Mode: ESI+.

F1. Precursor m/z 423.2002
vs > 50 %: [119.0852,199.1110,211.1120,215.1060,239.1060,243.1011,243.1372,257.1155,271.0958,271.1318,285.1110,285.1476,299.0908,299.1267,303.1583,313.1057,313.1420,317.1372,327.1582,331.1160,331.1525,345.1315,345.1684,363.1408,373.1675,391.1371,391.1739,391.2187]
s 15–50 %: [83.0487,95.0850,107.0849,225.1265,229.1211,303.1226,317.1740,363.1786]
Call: Likely formula C22H30O8 ([M+H]+, ion C22H31O8+). Confidence 0.88. Eluted at 8.7 min.
Assigned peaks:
391.1739 = C21H27O7+ (loss of CH4O)
363.1786 = C20H27O6+ (loss of C2H4O2)
345.1684 = C20H25O5+ (loss of C2H6O3)
345.1315 = C19H21O6+ (loss of C3H10O2)
331.1525 = C19H23O5+ (loss of C3H8O3)
327.1582 = C20H23O4+ (loss of C2H8O4)
317.1740 = C19H25O4+
317.1372 = C18H21O5+
313.1420 = C19H21O4+
303.1583 = C18H23O4+
303.1226 = C17H19O5+
285.1476 = C18H21O3+
271.1318 = C17H19O3+
243.1372 = C16H19O2+
243.1011 = C15H15O3+
229.1211 = C15H17O2+
225.1265 = C16H17O+
215.1060 = C14H15O2+
211.1120 = C15H15O+
199.1110 = C14H15O+
119.0852 = C9H11+
107.0849 = C8H11+
95.0850 = C7H11+
83.0487 = C5H7O+

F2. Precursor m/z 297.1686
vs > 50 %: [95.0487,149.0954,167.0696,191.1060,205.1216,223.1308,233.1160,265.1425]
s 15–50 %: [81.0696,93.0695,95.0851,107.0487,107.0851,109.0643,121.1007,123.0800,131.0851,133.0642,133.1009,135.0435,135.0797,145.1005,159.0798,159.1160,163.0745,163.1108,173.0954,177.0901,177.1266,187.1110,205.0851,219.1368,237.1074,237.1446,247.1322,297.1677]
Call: Likely formula C16H24O5 ([M+H]+, ion C16H25O5+). Confidence 0.89. Eluted at 8.9 min.
Assigned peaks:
297.1677 = C16H25O5+ (precursor)
265.1425 = C15H21O4+ (loss of CH4O)
247.1322 = C15H19O3+ (loss of CH6O2)
233.1160 = C14H17O3+ (loss of C2H8O2)
219.1368 = C14H19O2+ (loss of C2H6O3)
205.1216 = C13H17O2+ (loss of C3H8O3)
191.1060 = C12H15O2+
187.1110 = C13H15O+
177.1266 = C12H17O+
177.0901 = C11H13O2+
167.0696 = C9H11O3+
163.1108 = C11H15O+
163.0745 = C10H11O2+
159.1160 = C12H15+
159.0798 = C11H11O+
149.0954 = C10H13O+
145.1005 = C11H13+
135.0797 = C9H11O+
135.0435 = C8H7O2+
133.1009 = C10H13+
133.0642 = C9H9O+
131.0851 = C10H11+
123.0800 = C8H11O+
121.1007 = C9H13+
109.0643 = C7H9O+
107.0851 = C8H11+
107.0487 = C7H7O+
95.0851 = C7H11+
95.0487 = C6H7O+
93.0695 = C7H9+
81.0696 = C6H9+

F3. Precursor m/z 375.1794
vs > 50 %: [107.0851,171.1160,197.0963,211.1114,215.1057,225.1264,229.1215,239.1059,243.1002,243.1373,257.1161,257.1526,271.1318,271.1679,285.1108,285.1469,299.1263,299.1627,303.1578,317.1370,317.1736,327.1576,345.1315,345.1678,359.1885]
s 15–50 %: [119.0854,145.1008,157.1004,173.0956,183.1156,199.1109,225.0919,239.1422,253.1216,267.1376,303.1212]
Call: Likely formula C21H26O6 ([M+H]+, ion C21H27O6+). Confidence 0.84. Eluted at 8.8 min.
Assigned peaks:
345.1678 = C20H25O5+ (loss of CH2O)
345.1315 = C19H21O6+ (loss of C2H6)
327.1576 = C20H23O4+ (loss of CH4O2)
317.1736 = C19H25O4+ (loss of C2H2O2)
317.1370 = C18H21O5+ (loss of C3H6O)
303.1578 = C18H23O4+ (loss of C3H4O2)
303.1212 = C17H19O5+ (loss of C4H8O)
299.1627 = C19H23O3+ (loss of C2H4O3)
299.1263 = C18H19O4+ (loss of C3H8O2)
285.1469 = C18H21O3+ (loss of C3H6O3)
285.1108 = C17H17O4+ (loss of C4H10O2)
271.1679 = C18H23O2+
271.1318 = C17H19O3+
267.1376 = C18H19O2+
257.1526 = C17H21O2+
257.1161 = C16H17O3+
253.1216 = C17H17O2+
243.1373 = C16H19O2+
243.1002 = C15H15O3+
239.1422 = C17H19O+
239.1059 = C16H15O2+
229.1215 = C15H17O2+
225.1264 = C16H17O+
215.1057 = C14H15O2+
211.1114 = C15H15O+
199.1109 = C14H15O+
197.0963 = C14H13O+
183.1156 = C14H15+
173.0956 = C12H13O+
171.1160 = C13H15+
157.1004 = C12H13+
145.1008 = C11H13+
119.0854 = C9H11+
107.0851 = C8H11+
Ranked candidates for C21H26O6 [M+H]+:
Sonchifolin, C=C1C(=O)OC2C=C(C)CCC=C(C(=O)OC)CC(OC(=O)C(C)=CC)C12 0.10
Phantomolin, C=C(C)C(=O)OC1CC(C)=CC2(OCC)C=C(C)C(O2)C2OC(=O)C(=C)C12 0.10
C=C1C(=O)OC2C=C(C)CCC=C(CC(=O)O)CC(OC(=O)C(C)=CC)C12 0.05
something else 0.75

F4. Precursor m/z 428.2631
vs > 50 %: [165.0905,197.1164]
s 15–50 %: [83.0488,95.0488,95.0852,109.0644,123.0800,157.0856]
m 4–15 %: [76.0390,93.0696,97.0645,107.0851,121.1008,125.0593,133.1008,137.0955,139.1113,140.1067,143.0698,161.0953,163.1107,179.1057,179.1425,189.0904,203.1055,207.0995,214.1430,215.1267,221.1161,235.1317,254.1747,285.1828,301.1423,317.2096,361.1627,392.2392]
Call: Likely formula C22H37NO7 ([M+H]+, ion C22H38NO7+). Confidence 0.89. Eluted at 8.7 min.
Assigned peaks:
317.2096 = C20H29O3+
254.1747 = C14H24NO3+
235.1317 = C14H19O3+
221.1161 = C13H17O3+
215.1267 = C11H19O4+
214.1430 = C11H20NO3+
203.1055 = C13H15O2+
197.1164 = C11H17O3+
189.0904 = C12H13O2+
179.1425 = C12H19O+
179.1057 = C11H15O2+
165.0905 = C10H13O2+
163.1107 = C11H15O+
161.0953 = C11H13O+
157.0856 = C8H13O3+
143.0698 = C7H11O3+
140.1067 = C8H14NO+
139.1113 = C9H15O+
137.0955 = C9H13O+
133.1008 = C10H13+
125.0593 = C7H9O2+
123.0800 = C8H11O+
121.1008 = C9H13+
109.0644 = C7H9O+
107.0851 = C8H11+
97.0645 = C6H9O+
95.0852 = C7H11+
95.0488 = C6H7O+
93.0696 = C7H9+
83.0488 = C5H7O+
76.0390 = C2H6NO2+

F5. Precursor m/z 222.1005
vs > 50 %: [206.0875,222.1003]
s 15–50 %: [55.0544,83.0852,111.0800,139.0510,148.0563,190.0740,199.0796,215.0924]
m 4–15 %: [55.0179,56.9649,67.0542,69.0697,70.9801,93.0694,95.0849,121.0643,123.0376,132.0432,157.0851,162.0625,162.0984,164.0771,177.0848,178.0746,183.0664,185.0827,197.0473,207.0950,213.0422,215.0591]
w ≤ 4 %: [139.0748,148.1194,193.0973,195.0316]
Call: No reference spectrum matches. No formula scored well. Mass differences fit CH4O to 190.0740. Fragments with one fitting formula: 111.0800 C7H11O+, 93.0694 C7H9+, 83.0852 C6H11+, 69.0697 C5H9+, 67.0542 C5H7+, 55.0544 C4H7+, 55.0179 C3H3O+. Eluted at 8.9 min.

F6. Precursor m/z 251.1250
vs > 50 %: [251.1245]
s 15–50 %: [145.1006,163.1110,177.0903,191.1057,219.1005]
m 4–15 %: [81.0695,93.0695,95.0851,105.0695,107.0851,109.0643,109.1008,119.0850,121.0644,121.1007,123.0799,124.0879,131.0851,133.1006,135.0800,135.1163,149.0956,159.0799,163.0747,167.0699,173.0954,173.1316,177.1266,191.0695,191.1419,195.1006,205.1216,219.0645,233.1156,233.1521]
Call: Likely formula C12H20O4 ([M+Na]+, ion C12H20NaO4+). This scan alone may not settle the call. Confidence 0.84. Eluted at 8.7 min.
Assigned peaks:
251.1245 = C12H20NaO4+ (precursor)
195.1006 = C11H15O3+ (loss of CH5NaO)
191.1057 = C12H15O2+ (loss of H5NaO2)
177.1266 = C12H17O+ (loss of H3NaO3)
177.0903 = C11H13O2+ (loss of CH7NaO2)
173.0954 = C12H13O+ (loss of H7NaO3)
167.0699 = C9H11O3+ (loss of C3H9NaO)
163.1110 = C11H15O+ (loss of CH5NaO3)
163.0747 = C10H11O2+ (loss of C2H9NaO2)
159.0799 = C11H11O+ (loss of CH9NaO3)
149.0956 = C10H13O+
145.1006 = C11H13+
135.1163 = C10H15+
135.0800 = C9H11O+
133.1006 = C10H13+
131.0851 = C10H11+
123.0799 = C8H11O+
121.1007 = C9H13+
121.0644 = C8H9O+
119.0850 = C9H11+
109.1008 = C8H13+
109.0643 = C7H9O+
107.0851 = C8H11+
105.0695 = C8H9+
95.0851 = C7H11+
93.0695 = C7H9+
81.0695 = C6H9+

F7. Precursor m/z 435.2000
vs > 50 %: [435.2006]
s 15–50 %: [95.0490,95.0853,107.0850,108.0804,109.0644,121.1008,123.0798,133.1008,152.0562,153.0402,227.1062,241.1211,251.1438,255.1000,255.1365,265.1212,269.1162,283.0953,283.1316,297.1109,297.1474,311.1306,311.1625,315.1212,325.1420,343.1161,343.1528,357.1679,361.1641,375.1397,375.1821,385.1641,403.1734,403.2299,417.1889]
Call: Likely formula C23H30O8 ([M+H]+, ion C23H31O8+). This scan alone may not settle the call. Confidence 0.78. Eluted at 8.7 min.
Assigned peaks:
435.2006 = C23H31O8+ (precursor)
417.1889 = C23H29O7+ (loss of H2O)
403.1734 = C22H27O7+ (loss of CH4O)
385.1641 = C22H25O6+ (loss of CH6O2)
361.1641 = C20H25O6+ (loss of C3H6O2)
357.1679 = C21H25O5+ (loss of C2H6O3)
343.1528 = C20H23O5+ (loss of C3H8O3)
325.1420 = C20H21O4+
315.1212 = C18H19O5+
311.1625 = C20H23O3+
297.1474 = C19H21O3+
283.1316 = C18H19O3+
269.1162 = C17H17O3+
255.1365 = C17H19O2+
255.1000 = C16H15O3+
241.1211 = C16H17O2+
227.1062 = C15H15O2+
133.1008 = C10H13+
123.0798 = C8H11O+
121.1008 = C9H13+
109.0644 = C7H9O+
107.0850 = C8H11+
95.0853 = C7H11+
95.0490 = C6H7O+

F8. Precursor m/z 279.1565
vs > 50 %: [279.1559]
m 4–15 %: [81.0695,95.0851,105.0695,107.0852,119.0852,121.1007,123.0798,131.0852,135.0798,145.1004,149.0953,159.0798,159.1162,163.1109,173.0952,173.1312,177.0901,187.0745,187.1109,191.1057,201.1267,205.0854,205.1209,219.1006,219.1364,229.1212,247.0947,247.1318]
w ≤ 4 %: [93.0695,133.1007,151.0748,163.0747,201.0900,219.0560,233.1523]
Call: Ion formula probably C14H24NaO4+. This ion alone may not settle the call. Confidence 0.89. Eluted at 8.9 min.
Assigned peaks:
279.1559 = C14H24NaO4+ (precursor)
219.1364 = C14H19O2+ (loss of H5NaO2)
205.1209 = C13H17O2+ (loss of CH7NaO2)
201.1267 = C14H17O+ (loss of H7NaO3)
191.1057 = C12H15O2+ (loss of C2H9NaO2)
187.1109 = C13H15O+ (loss of CH9NaO3)
177.0901 = C11H13O2+
173.1312 = C13H17+
173.0952 = C12H13O+
163.1109 = C11H15O+
159.1162 = C12H15+
159.0798 = C11H11O+
151.0748 = C9H11O2+
149.0953 = C10H13O+
145.1004 = C11H13+
135.0798 = C9H11O+
133.1007 = C10H13+
131.0852 = C10H11+
123.0798 = C8H11O+
121.1007 = C9H13+
119.0852 = C9H11+
107.0852 = C8H11+
105.0695 = C8H9+
95.0851 = C7H11+
93.0695 = C7H9+
81.0695 = C6H9+

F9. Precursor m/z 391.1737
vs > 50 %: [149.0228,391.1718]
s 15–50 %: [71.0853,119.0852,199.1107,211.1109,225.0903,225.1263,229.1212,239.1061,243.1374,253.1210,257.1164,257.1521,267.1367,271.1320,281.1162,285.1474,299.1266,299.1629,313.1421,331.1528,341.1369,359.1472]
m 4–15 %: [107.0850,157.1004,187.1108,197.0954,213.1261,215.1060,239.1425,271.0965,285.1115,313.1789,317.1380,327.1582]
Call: Likely formula C21H26O7 ([M+H]+, ion C21H27O7+). Confidence 0.88. Eluted at 8.8 min.
Assigned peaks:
391.1718 = C21H27O7+ (precursor)
359.1472 = C20H23O6+ (loss of CH4O)
341.1369 = C20H21O5+ (loss of CH6O2)
331.1528 = C19H23O5+ (loss of C2H4O2)
327.1582 = C20H23O4+ (loss of CH2O2 + H2O)
317.1380 = C18H21O5+ (loss of C3H6O2)
313.1789 = C20H25O3+ (loss of CH2O4)
313.1421 = C19H21O4+ (loss of C2H6O3)
299.1629 = C19H23O3+ (loss of C2H4O4)
299.1266 = C18H19O4+ (loss of C3H8O3)
285.1474 = C18H21O3+
285.1115 = C17H17O4+
281.1162 = C18H17O3+
271.1320 = C17H19O3+
271.0965 = C16H15O4+
267.1367 = C18H19O2+
257.1521 = C17H21O2+
257.1164 = C16H17O3+
253.1210 = C17H17O2+
243.1374 = C16H19O2+
239.1425 = C17H19O+
239.1061 = C16H15O2+
229.1212 = C15H17O2+
225.1263 = C16H17O+
225.0903 = C15H13O2+
215.1060 = C14H15O2+
213.1261 = C15H17O+
211.1109 = C15H15O+
199.1107 = C14H15O+
197.0954 = C14H13O+
187.1108 = C13H15O+
157.1004 = C12H13+
149.0228 = C8H5O3+
119.0852 = C9H11+
107.0850 = C8H11+
71.0853 = C5H11+

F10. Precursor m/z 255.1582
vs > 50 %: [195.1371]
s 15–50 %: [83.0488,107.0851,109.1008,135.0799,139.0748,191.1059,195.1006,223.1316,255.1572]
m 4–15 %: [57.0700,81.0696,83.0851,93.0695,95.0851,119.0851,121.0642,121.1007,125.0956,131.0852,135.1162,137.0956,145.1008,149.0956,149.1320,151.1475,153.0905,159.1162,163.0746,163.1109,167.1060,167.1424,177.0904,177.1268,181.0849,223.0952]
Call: Likely formula C14H22O4 ([M+H]+, ion C14H23O4+). Confidence 0.88. Eluted at 8.9 min.
Assigned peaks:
255.1572 = C14H23O4+ (precursor)
223.1316 = C13H19O3+ (loss of CH4O)
195.1371 = C12H19O2+ (loss of C2H4O2)
195.1006 = C11H15O3+ (loss of C3H8O)
191.1059 = C12H15O2+ (loss of C2H8O2)
181.0849 = C10H13O3+ (loss of C4H10O)
177.1268 = C12H17O+ (loss of C2H6O3)
177.0904 = C11H13O2+ (loss of C3H10O2)
167.1424 = C11H19O+ (loss of C3H4O3)
167.1060 = C10H15O2+ (loss of C4H8O2)
163.1109 = C11H15O+ (loss of C3H8O3)
159.1162 = C12H15+ (loss of C2H8O4)
153.0905 = C9H13O2+
151.1475 = C11H19+
149.1320 = C11H17+
149.0956 = C10H13O+
145.1008 = C11H13+
139.0748 = C8H11O2+
137.0956 = C9H13O+
135.1162 = C10H15+
135.0799 = C9H11O+
131.0852 = C10H11+
125.0956 = C8H13O+
121.1007 = C9H13+
121.0642 = C8H9O+
119.0851 = C9H11+
109.1008 = C8H13+
107.0851 = C8H11+
95.0851 = C7H11+
93.0695 = C7H9+
83.0851 = C6H11+
83.0488 = C5H7O+
81.0696 = C6H9+
57.0700 = C4H9+

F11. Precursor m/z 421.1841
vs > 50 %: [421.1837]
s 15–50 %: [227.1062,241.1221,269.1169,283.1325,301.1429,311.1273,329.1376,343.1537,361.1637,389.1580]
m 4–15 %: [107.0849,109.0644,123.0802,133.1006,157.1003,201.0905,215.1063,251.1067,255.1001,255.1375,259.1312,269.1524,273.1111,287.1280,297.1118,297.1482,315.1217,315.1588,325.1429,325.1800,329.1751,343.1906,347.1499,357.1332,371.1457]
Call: Likely formula C22H28O8 ([M+H]+, ion C22H29O8+). Confidence 0.84. Eluted at 8.9 min.
Assigned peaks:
421.1837 = C22H29O8+ (precursor)
389.1580 = C21H25O7+ (loss of CH4O)
361.1637 = C20H25O6+ (loss of C2H4O2)
357.1332 = C20H21O6+ (loss of C2H8O2)
343.1906 = C21H27O4+ (loss of CH2O4)
343.1537 = C20H23O5+ (loss of C2H6O3)
329.1376 = C19H21O5+ (loss of C3H8O3)
325.1800 = C21H25O3+ (loss of CH4O5)
325.1429 = C20H21O4+ (loss of C2H8O4)
315.1588 = C19H23O4+
315.1217 = C18H19O5+
311.1273 = C19H19O4+
301.1429 = C18H21O4+
297.1482 = C19H21O3+
287.1280 = C17H19O4+
283.1325 = C18H19O3+
273.1111 = C16H17O4+
269.1524 = C18H21O2+
269.1169 = C17H17O3+
259.1312 = C16H19O3+
255.1375 = C17H19O2+
255.1001 = C16H15O3+
241.1221 = C16H17O2+
227.1062 = C15H15O2+
215.1063 = C14H15O2+
201.0905 = C13H13O2+
157.1003 = C12H13+
133.1006 = C10H13+
123.0802 = C8H11O+
109.0644 = C7H9O+
107.0849 = C8H11+

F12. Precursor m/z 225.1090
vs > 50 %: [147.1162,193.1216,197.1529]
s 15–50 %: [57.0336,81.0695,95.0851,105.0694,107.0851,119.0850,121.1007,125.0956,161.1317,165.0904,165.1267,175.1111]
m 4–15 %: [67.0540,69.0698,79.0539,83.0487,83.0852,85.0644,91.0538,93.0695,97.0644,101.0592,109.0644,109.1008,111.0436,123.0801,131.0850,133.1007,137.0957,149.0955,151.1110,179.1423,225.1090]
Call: Likely formula C10H18O4 ([M+Na]+, ion C10H18NaO4+). Confidence 0.73. Eluted at 8.9 min.
Assigned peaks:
225.1090 = C10H18NaO4+ (precursor)
165.0904 = C10H13O2+ (loss of H5NaO2)
151.1110 = C10H15O+ (loss of H3NaO3)
149.0955 = C10H13O+ (loss of H5NaO3)
137.0957 = C9H13O+ (loss of CH5NaO3)
133.1007 = C10H13+ (loss of H5NaO4)
131.0850 = C10H11+ (loss of H7NaO4)
125.0956 = C8H13O+
123.0801 = C8H11O+
121.1007 = C9H13+
119.0850 = C9H11+
111.0436 = C6H7O2+
109.1008 = C8H13+
109.0644 = C7H9O+
107.0851 = C8H11+
105.0694 = C8H9+
101.0592 = C5H9O2+
97.0644 = C6H9O+
95.0851 = C7H11+
93.0695 = C7H9+
91.0538 = C7H7+
85.0644 = C5H9O+
83.0852 = C6H11+
83.0487 = C5H7O+
81.0695 = C6H9+
79.0539 = C6H7+
69.0698 = C5H9+
67.0540 = C5H7+
57.0336 = C3H5O+

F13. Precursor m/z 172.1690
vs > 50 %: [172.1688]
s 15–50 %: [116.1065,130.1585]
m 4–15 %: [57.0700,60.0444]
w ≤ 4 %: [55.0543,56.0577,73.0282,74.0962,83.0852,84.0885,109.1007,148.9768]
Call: Likely N,N-Dibutylacetamide, CCCCN(CCCC)C(C)=O (C10H21NO, [M+H]+). Confidence 0.71. Eluted at 9.0 min.
Assigned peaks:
172.1688 = C10H22NO+ (precursor)
130.1585 = C8H20N+ (loss of C2H2O)
116.1065 = C6H14NO+ (piece *N(CCCC)C(C)=O)
83.0852 = C6H11+ (loss of C4H11NO)
74.0962 = C4H12N+ (loss of C6H10O)
60.0444 = C2H6NO+
57.0700 = C4H9+ (piece *CCCC)
Ranked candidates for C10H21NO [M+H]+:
N,N-Dibutylacetamide, CCCCN(CCCC)C(C)=O 0.71
something else 0.29

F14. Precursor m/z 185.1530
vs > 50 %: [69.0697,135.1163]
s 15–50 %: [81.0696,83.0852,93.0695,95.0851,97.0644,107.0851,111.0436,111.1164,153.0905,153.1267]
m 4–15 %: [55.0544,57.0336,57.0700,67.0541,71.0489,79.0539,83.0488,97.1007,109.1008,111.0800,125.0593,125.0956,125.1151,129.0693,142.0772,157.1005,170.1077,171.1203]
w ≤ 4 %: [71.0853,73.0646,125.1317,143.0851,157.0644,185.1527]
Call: Likely formula C11H20O2 ([M+H]+, ion C11H21O2+). Confidence 0.88. Eluted at 8.8 min.
Assigned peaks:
185.1527 = C11H21O2+ (precursor)
153.1267 = C10H17O+ (loss of CH4O)
135.1163 = C10H15+ (loss of CH6O2)
125.0956 = C8H13O+ (loss of C3H8O)
111.1164 = C8H15+ (loss of C3H6O2)
111.0800 = C7H11O+ (loss of C4H10O)
109.1008 = C8H13+ (loss of C3H8O2)
107.0851 = C8H11+ (loss of C3H10O2)
97.1007 = C7H13+ (loss of C4H8O2)
97.0644 = C6H9O+ (loss of C5H12O)
95.0851 = C7H11+ (loss of C4H10O2)
93.0695 = C7H9+ (loss of C4H12O2)
83.0852 = C6H11+
83.0488 = C5H7O+
81.0696 = C6H9+
79.0539 = C6H7+
71.0489 = C4H7O+
69.0697 = C5H9+
67.0541 = C5H7+
57.0700 = C4H9+
57.0336 = C3H5O+
55.0544 = C4H7+

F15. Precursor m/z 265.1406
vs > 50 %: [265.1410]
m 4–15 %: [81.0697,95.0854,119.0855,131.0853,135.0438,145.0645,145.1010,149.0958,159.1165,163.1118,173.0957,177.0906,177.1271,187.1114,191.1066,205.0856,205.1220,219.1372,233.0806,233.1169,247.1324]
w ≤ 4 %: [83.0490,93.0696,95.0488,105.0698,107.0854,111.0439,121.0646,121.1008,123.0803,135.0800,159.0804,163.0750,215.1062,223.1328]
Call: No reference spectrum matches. No formula scored well. Fragments with one fitting formula: 123.0803 C8H11O+, 121.1008 C9H13+, 111.0439 C6H7O2+, 107.0854 C8H11+, 95.0854 C7H11+, 95.0488 C6H7O+, 93.0696 C7H9+, 83.0490 C5H7O+, 81.0697 C6H9+. Eluted at 9.0 min.

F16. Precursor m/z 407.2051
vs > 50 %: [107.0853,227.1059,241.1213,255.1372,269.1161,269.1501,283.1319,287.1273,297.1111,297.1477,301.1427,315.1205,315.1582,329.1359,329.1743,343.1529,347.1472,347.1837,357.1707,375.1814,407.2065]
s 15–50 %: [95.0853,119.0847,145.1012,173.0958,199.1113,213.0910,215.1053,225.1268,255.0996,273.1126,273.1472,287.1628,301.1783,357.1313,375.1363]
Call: Probably not a sample metabolite as such: calcium adduct ion, CaC17H34N3O4Na+. Confidence 0.57. Eluted at 8.8 min.

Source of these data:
Source given for the study: environmental samples
Study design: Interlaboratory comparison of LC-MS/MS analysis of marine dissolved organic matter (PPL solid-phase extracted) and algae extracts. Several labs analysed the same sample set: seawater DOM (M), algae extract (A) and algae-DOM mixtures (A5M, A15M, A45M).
Sample metadata: method: laboratory 16; material: algae extract 45% in marine DOM; extract: PPL solid-phase extraction
Dataset: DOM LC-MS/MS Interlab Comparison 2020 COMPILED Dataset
